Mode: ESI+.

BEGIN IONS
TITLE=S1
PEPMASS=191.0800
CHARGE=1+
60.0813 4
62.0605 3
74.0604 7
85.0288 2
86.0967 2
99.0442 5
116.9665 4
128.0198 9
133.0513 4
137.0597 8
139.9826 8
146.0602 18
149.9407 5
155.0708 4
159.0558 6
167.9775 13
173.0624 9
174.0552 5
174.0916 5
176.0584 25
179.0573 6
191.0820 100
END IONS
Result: Likely formula C10H10N2O2 ([M+H]+, ion C10H11N2O2+). tR 44 s.

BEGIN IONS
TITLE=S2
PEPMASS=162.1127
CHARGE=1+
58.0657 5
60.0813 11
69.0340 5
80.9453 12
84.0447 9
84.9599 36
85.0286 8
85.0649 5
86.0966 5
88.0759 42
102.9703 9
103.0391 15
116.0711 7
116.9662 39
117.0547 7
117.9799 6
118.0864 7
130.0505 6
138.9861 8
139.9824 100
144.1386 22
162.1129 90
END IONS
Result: The ion is C7H16NO3+. tR 44 s.

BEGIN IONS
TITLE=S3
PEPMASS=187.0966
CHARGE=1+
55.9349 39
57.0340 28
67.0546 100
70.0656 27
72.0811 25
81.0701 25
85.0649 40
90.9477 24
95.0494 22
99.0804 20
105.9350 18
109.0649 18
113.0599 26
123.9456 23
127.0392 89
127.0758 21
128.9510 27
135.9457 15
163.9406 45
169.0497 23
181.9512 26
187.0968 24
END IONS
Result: Losses from the precursor: C2H4O2 to 127.0758. By mass alone: 81.0701 C6H9+, 70.0656 C4H8N+, 67.0546 C5H7+, 57.0340 C3H5O+. Often a marker: 70.0656 (proline immonium); isomers are possible. Formula: undetermined. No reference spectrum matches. tR 44 s.

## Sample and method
Source given for the study: environmental samples
Mass spectrometer: Q Exactive
Preparation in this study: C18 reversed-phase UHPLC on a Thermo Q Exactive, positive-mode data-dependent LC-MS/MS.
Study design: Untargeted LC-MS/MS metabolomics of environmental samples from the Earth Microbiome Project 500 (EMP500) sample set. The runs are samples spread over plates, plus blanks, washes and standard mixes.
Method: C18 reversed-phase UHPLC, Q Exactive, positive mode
Project: EMP 500 Metabolomics
